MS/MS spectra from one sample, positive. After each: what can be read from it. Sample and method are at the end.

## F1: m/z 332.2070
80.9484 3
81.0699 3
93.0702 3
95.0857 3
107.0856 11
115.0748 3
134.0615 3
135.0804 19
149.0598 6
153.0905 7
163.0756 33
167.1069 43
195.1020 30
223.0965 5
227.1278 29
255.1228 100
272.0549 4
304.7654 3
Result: Tentative composition C16H30NO6+. (p = 0.51). tR 8.7 min.
Annotated peaks: 255.1228 = C13H19O5+ (C3H11NO lost); 227.1278 = C12H19O4+; 167.1069 = C10H15O2+; 163.0756 = C10H11O2+; 153.0905 = C9H13O2+; 149.0598 = C9H9O2+; 135.0804 = C9H11O+; 107.0856 = C8H11+

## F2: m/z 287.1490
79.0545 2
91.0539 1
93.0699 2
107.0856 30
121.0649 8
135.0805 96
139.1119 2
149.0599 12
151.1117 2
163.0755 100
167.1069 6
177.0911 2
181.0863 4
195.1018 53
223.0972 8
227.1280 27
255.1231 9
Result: Likely formula C14H22O6 ([M+H]+, ion C14H23O6+). (p = 0.98). tR 9.0 min.
Annotated peaks: 255.1231 = C13H19O5+ (CH4O lost); 227.1280 = C12H19O4+ (C2H4O2 lost); 223.0972 = C12H15O4+ (C2H8O2 lost); 195.1018 = C11H15O3+ (C3H8O3 lost); 167.1069 = C10H15O2+; 149.0599 = C9H9O2+; 135.0805 = C9H11O+; 121.0649 = C8H9O+; 107.0856 = C8H11+

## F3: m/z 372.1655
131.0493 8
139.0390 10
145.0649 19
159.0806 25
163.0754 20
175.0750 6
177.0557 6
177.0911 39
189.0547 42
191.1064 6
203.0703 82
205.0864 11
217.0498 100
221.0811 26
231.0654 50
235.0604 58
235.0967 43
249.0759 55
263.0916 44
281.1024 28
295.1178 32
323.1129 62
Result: Likely formula C17H22O8 ([M+NH4]+, ion C17H26NO8+). (p = 0.99). tR 8.7 min.
Annotated peaks: 323.1129 = C16H19O7+ (CH7NO lost); 295.1178 = C15H19O6+ (C2H7NO2 lost); 281.1024 = C14H17O6+ (C3H9NO2 lost); 263.0916 = C14H15O5+; 235.0967 = C13H15O4+; 221.0811 = C12H13O4+; 205.0864 = C12H13O3+; 203.0703 = C12H11O3+; 191.1064 = C12H15O2+; 189.0547 = C11H9O3+; 177.0911 = C11H13O2+; 177.0557 = C10H9O3+; 175.0750 = C11H11O2+; 163.0754 = C10H11O2+; 159.0806 = C11H11O+; 145.0649 = C10H9O+; 139.0390 = C7H7O3+; 131.0493 = C9H7O+

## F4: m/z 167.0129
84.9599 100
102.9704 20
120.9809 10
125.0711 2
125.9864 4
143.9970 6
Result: Likely inorganic or metal-containing ion. (p = 0.80). tR 8.6 min.

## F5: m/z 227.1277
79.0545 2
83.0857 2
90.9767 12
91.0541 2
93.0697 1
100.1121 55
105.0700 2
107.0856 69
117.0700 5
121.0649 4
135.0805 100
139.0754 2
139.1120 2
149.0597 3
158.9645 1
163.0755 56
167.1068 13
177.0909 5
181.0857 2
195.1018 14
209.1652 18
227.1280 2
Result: Likely formula C12H18O4 ([M+H]+, ion C12H19O4+). (p = 0.90). tR 9.0 min.
Annotated peaks: 227.1280 = C12H19O4+ (precursor); 195.1018 = C11H15O3+ (CH4O lost); 177.0909 = C11H13O2+ (CH6O2 lost); 167.1068 = C10H15O2+ (C2H4O2 lost); 163.0755 = C10H11O2+ (C2H8O2 lost); 135.0805 = C9H11O+ (C3H8O3 lost); 117.0700 = C9H9+; 107.0856 = C8H11+

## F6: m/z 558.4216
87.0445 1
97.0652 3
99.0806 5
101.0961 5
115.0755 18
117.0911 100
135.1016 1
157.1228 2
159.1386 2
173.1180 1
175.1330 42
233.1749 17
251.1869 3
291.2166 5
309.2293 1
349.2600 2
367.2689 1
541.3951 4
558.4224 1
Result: [M+NH4]+ of C27H56O10; best candidate, uncertain: PPG (9), CC(O)COC(C)COC(C)COC(C)COC(C)COC(C)COC(C)COC(C)COC(C)CO. (p = 0.67). tR 8.7 min.
Possible structures for C27H56O10 [M+NH4]+ (probability): PPG (9), CC(O)COC(C)COC(C)COC(C)COC(C)COC(C)COC(C)COC(C)COC(C)CO, p=0.67; other, p=0.33
Annotated peaks: 558.4224 = C27H60NO10+ (precursor); 541.3951 = C27H57O10+ (NH3 lost); 291.2166 = C15H31O5+; 233.1749 = C12H25O4+; 175.1330 = C9H19O3+; 117.0911 = C6H13O2+; 115.0755 = C6H11O2+; 101.0961 = C6H13O+; 99.0806 = C6H11O+

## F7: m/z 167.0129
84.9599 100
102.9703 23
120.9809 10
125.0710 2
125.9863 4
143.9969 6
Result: Likely inorganic or metal-containing ion. (p = 0.80). tR 8.5 min.

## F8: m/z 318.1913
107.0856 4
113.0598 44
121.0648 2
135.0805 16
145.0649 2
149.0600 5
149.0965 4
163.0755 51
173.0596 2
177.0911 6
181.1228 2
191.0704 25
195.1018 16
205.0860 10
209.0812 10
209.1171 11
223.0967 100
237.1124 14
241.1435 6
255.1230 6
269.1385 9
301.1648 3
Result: Tentative composition C15H28NO6+. (p = 0.83). tR 9.3 min.
Possible structures for C15H24O6 [M+NH4]+ (probability): 1,2,3-trimethoxy-4,5,6-tris(methoxymethyl)benzene, COCc1c(COC)c(OC)c(OC)c(OC)c1COC, p=0.06; 1,3,5-trimethoxy-2,4,6-tris(methoxymethyl)benzene, COCc1c(OC)c(COC)c(OC)c(COC)c1OC, p=0.04; other, p=0.90
Annotated peaks: 269.1385 = C14H21O5+ (CH7NO lost); 255.1230 = C13H19O5+ (C2H9NO lost); 241.1435 = C13H21O4+ (C2H7NO2 lost); 237.1124 = C13H17O4+ (C2H11NO2 lost); 223.0967 = C12H15O4+ (C3H13NO2 lost); 209.1171 = C12H17O3+; 205.0860 = C12H13O3+; 163.0755 = C10H11O2+; 149.0965 = C10H13O+; 149.0600 = C9H9O2+; 135.0805 = C9H11O+; 113.0598 = C6H9O2+

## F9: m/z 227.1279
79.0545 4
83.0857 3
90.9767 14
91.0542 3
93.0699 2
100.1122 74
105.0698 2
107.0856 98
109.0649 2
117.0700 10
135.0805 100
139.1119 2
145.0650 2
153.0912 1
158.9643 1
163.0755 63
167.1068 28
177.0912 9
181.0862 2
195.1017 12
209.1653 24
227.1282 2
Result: Likely formula C12H18O4 ([M+H]+, ion C12H19O4+). (p = 0.89). tR 8.8 min.
Annotated peaks: 227.1282 = C12H19O4+ (precursor); 195.1017 = C11H15O3+ (CH4O lost); 177.0912 = C11H13O2+ (CH6O2 lost); 167.1068 = C10H15O2+ (C2H4O2 lost); 163.0755 = C10H11O2+ (C2H8O2 lost); 135.0805 = C9H11O+ (C3H8O3 lost); 117.0700 = C9H9+; 107.0856 = C8H11+

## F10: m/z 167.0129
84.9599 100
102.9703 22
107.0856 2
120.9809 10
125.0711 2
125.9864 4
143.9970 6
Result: Likely inorganic or metal-containing ion. (p = 0.80). tR 8.7 min.

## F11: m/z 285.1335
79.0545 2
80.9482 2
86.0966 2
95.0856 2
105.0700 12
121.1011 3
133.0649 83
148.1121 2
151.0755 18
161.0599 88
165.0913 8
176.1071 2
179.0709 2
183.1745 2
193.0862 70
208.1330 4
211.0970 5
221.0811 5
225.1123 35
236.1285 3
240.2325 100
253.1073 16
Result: Likely formula C14H20O6 ([M+H]+, ion C14H21O6+). (p = 0.89). tR 8.5 min.
Annotated peaks: 253.1073 = C13H17O5+ (CH4O lost); 225.1123 = C12H17O4+ (C2H4O2 lost); 221.0811 = C12H13O4+ (C2H8O2 lost); 211.0970 = C11H15O4+ (C3H6O2 lost); 193.0862 = C11H13O3+ (C3H8O3 lost); 165.0913 = C10H13O2+; 151.0755 = C9H11O2+; 133.0649 = C9H9O+; 105.0700 = C8H9+

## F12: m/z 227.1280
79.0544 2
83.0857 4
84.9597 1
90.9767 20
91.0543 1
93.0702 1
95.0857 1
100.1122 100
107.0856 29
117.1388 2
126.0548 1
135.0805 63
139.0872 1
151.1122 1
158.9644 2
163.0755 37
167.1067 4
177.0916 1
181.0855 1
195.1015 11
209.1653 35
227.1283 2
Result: Likely formula C12H18O4 ([M+H]+, ion C12H19O4+). tR 8.7 min.

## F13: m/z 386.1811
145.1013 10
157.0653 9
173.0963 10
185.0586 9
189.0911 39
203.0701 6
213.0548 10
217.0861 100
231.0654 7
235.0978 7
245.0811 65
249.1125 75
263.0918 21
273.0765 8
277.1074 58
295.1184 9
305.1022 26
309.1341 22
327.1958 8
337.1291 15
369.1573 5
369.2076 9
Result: Likely formula C18H24O8 ([M+NH4]+, ion C18H28NO8+). (p = 0.98). tR 9.2 min.
Annotated peaks: 337.1291 = C17H21O7+ (CH7NO lost); 309.1341 = C16H21O6+ (C2H7NO2 lost); 305.1022 = C16H17O6+ (C2H11NO2 lost); 295.1184 = C15H19O6+ (C3H9NO2 lost); 277.1074 = C15H17O5+; 273.0765 = C15H13O5+; 249.1125 = C14H17O4+; 203.0701 = C12H11O3+; 189.0911 = C12H13O2+; 173.0963 = C12H13O+; 157.0653 = C11H9O+; 145.1013 = C11H13+

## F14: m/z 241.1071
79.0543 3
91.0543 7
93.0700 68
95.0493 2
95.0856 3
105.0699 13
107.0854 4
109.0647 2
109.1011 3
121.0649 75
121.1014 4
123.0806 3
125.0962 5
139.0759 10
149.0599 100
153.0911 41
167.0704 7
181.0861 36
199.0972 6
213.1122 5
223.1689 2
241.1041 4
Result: Likely formula C12H16O5 ([M+H]+, ion C12H17O5+). (p = 0.84). tR 9.1 min.
Annotated peaks: 213.1122 = C11H17O4+ (CO lost); 199.0972 = C10H15O4+ (C2H2O lost); 181.0861 = C10H13O3+ (C2H4O2 lost); 167.0704 = C9H11O3+ (C3H6O2 lost); 153.0911 = C9H13O2+ (C3H4O3 lost); 149.0599 = C9H9O2+ (C3H8O3 lost); 139.0759 = C8H11O2+; 125.0962 = C8H13O+; 121.0649 = C8H9O+; 105.0699 = C8H9+; 93.0700 = C7H9+; 91.0543 = C7H7+

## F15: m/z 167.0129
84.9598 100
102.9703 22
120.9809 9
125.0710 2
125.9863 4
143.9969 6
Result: Likely inorganic or metal-containing ion. (p = 0.80). tR 8.9 min.

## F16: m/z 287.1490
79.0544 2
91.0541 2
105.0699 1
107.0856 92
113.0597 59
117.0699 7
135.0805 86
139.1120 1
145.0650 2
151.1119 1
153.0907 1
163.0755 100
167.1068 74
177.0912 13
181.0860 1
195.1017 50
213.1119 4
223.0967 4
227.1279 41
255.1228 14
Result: Likely formula C14H22O6 ([M+H]+, ion C14H23O6+). (p = 0.96). tR 8.8 min.
Annotated peaks: 255.1228 = C13H19O5+ (CH4O lost); 227.1279 = C12H19O4+ (C2H4O2 lost); 223.0967 = C12H15O4+ (C2H8O2 lost); 195.1017 = C11H15O3+ (C3H8O3 lost); 177.0912 = C11H13O2+; 167.1068 = C10H15O2+; 135.0805 = C9H11O+; 117.0699 = C9H9+; 113.0597 = C6H9O2+; 107.0856 = C8H11+

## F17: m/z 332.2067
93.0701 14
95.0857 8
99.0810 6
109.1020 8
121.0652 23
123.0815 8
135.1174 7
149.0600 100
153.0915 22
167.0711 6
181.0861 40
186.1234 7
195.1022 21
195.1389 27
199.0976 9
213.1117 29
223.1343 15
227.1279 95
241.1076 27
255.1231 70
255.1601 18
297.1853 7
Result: The ion is C16H30NO6+. A better scan would help confirm this. (p = 0.96). tR 9.1 min.
Annotated peaks: 255.1601 = C14H23O4+ (C2H7NO2 lost); 255.1231 = C13H19O5+ (C3H11NO lost); 227.1279 = C12H19O4+; 213.1117 = C11H17O4+; 199.0976 = C10H15O4+; 195.1389 = C12H19O2+; 181.0861 = C10H13O3+; 167.0711 = C9H11O3+; 153.0915 = C9H13O2+; 149.0600 = C9H9O2+; 135.1174 = C10H15+; 123.0815 = C8H11O+; 121.0652 = C8H9O+; 109.1020 = C8H13+; 99.0810 = C6H11O+; 95.0857 = C7H11+; 93.0701 = C7H9+

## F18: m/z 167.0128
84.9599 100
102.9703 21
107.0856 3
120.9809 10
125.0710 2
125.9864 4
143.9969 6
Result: Likely inorganic or metal-containing ion. (p = 0.80). tR 9.0 min.

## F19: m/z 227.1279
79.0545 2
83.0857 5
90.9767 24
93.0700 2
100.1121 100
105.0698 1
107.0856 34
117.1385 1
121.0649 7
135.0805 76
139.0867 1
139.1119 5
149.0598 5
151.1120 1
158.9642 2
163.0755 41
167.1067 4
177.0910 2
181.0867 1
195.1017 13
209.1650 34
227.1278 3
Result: Likely formula C12H18O4 ([M+H]+, ion C12H19O4+). (p = 0.88). tR 9.0 min.
Annotated peaks: 227.1278 = C12H19O4+ (precursor); 195.1017 = C11H15O3+ (CH4O lost); 167.1067 = C10H15O2+ (C2H4O2 lost); 163.0755 = C10H11O2+ (C2H8O2 lost); 149.0598 = C9H9O2+ (C3H10O2 lost); 139.1119 = C9H15O+ (C3H4O3 lost); 135.0805 = C9H11O+ (C3H8O3 lost); 121.0649 = C8H9O+; 107.0856 = C8H11+; 83.0857 = C6H11+

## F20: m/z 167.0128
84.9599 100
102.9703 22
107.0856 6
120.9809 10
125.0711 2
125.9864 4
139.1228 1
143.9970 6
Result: Likely inorganic or metal-containing ion. (p = 0.80). tR 8.8 min.

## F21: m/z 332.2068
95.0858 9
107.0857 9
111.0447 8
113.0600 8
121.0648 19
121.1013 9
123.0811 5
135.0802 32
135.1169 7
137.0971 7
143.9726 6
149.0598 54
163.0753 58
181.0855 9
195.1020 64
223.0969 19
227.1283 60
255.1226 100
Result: Tentative composition C16H30NO6+. (p = 0.51). tR 9.0 min.
Annotated peaks: 255.1226 = C13H19O5+ (C3H11NO lost); 227.1283 = C12H19O4+; 181.0855 = C10H13O3+; 163.0753 = C10H11O2+; 149.0598 = C9H9O2+; 137.0971 = C9H13O+; 135.1169 = C10H15+; 135.0802 = C9H11O+; 123.0811 = C8H11O+; 121.1013 = C9H13+; 121.0648 = C8H9O+; 113.0600 = C6H9O2+; 111.0447 = C6H7O2+; 107.0857 = C8H11+; 95.0858 = C7H11+

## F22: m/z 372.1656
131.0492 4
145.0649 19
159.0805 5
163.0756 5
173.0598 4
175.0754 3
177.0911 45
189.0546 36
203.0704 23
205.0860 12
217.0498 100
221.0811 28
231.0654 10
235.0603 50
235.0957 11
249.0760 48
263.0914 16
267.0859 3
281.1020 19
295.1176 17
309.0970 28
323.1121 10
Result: Likely formula C17H22O8 ([M+NH4]+, ion C17H26NO8+). (p = 0.98). tR 8.8 min.
Annotated peaks: 323.1121 = C16H19O7+ (CH7NO lost); 309.0970 = C15H17O7+ (C2H9NO lost); 295.1176 = C15H19O6+ (C2H7NO2 lost); 281.1020 = C14H17O6+ (C3H9NO2 lost); 263.0914 = C14H15O5+; 235.0957 = C13H15O4+; 221.0811 = C12H13O4+; 205.0860 = C12H13O3+; 203.0704 = C12H11O3+; 189.0546 = C11H9O3+; 177.0911 = C11H13O2+; 163.0756 = C10H11O2+; 159.0805 = C11H11O+; 145.0649 = C10H9O+

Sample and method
Source given for the study: environmental samples
Acquired on: Q Exactive
Study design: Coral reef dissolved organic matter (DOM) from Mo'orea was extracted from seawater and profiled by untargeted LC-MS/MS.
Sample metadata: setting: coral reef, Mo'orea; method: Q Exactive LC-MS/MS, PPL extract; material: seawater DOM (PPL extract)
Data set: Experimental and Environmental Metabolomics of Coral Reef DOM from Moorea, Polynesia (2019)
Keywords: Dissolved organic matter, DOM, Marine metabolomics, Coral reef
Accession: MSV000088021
